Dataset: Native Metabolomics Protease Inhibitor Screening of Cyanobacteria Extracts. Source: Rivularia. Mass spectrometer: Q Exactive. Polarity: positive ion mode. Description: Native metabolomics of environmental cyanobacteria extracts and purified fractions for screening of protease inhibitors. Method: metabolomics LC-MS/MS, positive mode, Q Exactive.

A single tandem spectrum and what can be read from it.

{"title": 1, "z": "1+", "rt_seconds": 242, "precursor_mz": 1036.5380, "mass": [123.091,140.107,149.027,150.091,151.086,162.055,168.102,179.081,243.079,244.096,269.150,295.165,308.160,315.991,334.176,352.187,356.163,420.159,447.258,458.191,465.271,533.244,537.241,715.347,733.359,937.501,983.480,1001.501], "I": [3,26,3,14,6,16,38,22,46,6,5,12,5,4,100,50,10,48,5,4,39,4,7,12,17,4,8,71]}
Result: Precursor loses H2O + NH3 to 1001.501. Low-mass fragments fit 150.091 C9H12NO+, 140.107 C8H14NO+.
